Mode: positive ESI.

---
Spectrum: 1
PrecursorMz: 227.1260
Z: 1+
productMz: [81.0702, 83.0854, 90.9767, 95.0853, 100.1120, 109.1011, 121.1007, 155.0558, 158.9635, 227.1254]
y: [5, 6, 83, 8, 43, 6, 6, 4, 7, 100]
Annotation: Low-mass fragments fit 121.1007 C9H13+, 109.1011 C8H13+, 95.0853 C7H11+, 83.0854 C6H11+. No confident formula. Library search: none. It comes off at 217 s.

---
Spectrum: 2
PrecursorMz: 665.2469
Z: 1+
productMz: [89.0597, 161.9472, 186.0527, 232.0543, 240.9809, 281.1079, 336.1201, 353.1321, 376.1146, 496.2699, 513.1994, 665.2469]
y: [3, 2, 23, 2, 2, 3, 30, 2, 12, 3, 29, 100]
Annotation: Best ion formula, uncertain: C36H38N2NaO9+. It comes off at 214 s.
Structure candidates for C36H38N2O9 [M+Na]+, most likely first: Cannabisin E, COc1cc(C(O)C(Oc2ccc(C=CC(=O)NCCc3ccc(O)cc3)cc2OC)C(=O)NCCc2ccc(O)cc2)ccc1O, p=18%; COc1cc(C=CC(=O)NCCc2ccc(O)cc2)cc(OC(C(=O)NCCc2ccc(O)cc2)C(O)c2ccc(O)c(OC)c2)c1, p=10%; other, p=72%
Annotated peaks: 665.2469 C36H38N2NaO9+ precursor; 376.1146 C20H19NNaO5+; 336.1201 C18H19NNaO4+; 281.1079 C20H13N2+; 186.0527 C9H9NNaO2+

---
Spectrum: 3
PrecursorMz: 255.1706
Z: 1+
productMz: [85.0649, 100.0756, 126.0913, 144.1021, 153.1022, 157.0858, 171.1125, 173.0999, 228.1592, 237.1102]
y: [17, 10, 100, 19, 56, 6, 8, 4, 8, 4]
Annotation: Candidate ion formulas, none certain: C13H23N2O3+ (score 0.90, explains 89%). If right, neutral C13H22N2O3, [M+H]+. Assuming C13H23N2O3+: main product ions: 228.1592 C12H22NO3+, 171.1125 C8H15N2O2+, 157.0858 C8H13O3+, 153.1022 C8H13N2O+, 144.1021 C7H14NO2+, 126.0913 C7H12NO+, 100.0756 C5H10NO+, 85.0649 C5H9O+. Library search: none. It comes off at 219 s.

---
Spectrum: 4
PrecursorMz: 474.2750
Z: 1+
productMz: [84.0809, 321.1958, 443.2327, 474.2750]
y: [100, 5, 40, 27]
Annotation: Best ion formula, uncertain: C29H36N3O3+. It comes off at 218 s.
Annotated peaks: 474.2750 C29H36N3O3+ precursor; 443.2327 C28H31N2O3+ (CH5N lost); 321.1958 C21H25N2O+; 84.0809 C5H10N+

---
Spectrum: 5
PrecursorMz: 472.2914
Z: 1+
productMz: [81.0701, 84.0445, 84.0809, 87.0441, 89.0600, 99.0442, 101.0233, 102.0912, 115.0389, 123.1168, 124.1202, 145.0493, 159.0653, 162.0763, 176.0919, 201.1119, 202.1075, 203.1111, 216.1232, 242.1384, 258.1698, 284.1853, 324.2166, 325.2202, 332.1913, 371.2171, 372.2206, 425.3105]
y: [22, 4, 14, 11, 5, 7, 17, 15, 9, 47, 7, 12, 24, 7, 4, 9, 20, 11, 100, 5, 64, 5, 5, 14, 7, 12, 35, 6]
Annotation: Low-mass fragments fit 123.1168 C9H15+, 115.0389 C5H7O3+, 101.0233 C4H5O3+, 99.0442 C5H7O2+, 89.0600 C4H9O2+, 87.0441 C4H7O2+, 84.0809 C5H10N+, 81.0701 C6H9+. No confident formula. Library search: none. It comes off at 220 s.

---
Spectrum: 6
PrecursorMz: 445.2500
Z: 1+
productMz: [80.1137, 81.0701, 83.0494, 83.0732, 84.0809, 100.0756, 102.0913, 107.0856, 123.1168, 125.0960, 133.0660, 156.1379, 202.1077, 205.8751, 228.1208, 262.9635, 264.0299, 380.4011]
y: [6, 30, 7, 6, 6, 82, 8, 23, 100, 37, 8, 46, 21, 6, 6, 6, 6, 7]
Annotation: Low-mass fragments fit 123.1168 C9H15+, 107.0856 C8H11+, 84.0809 C5H10N+, 83.0494 C5H7O+, 81.0701 C6H9+. No confident formula. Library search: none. It comes off at 221 s.

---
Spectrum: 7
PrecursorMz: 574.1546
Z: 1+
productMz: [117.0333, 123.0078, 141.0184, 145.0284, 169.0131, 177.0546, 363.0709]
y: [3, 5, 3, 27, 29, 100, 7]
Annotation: Candidate ion formulas, none certain: C27H28NO13+ (score 0.70, explains 100%). Assuming C27H28NO13+: peaks explained: 363.0709 C17H15O9+, 177.0546 C10H9O3+, 169.0131 C7H5O5+, 145.0284 C9H5O2+. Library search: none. It comes off at 214 s.

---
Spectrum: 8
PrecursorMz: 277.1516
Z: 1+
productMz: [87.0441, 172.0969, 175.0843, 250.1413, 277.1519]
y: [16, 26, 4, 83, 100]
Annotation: Neutral losses: HCN to 250.1413. Low-mass fragments fit 87.0441 C4H7O2+. No confident formula. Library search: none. It comes off at 218 s.

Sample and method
Source: Zea mays
Instrument: Q-Exactive
Preparation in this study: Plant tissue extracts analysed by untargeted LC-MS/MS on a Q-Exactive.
Sample: time: time point T4; material: root; treatment: uninoculated control
Data set: Corn Time Laps II
Keywords: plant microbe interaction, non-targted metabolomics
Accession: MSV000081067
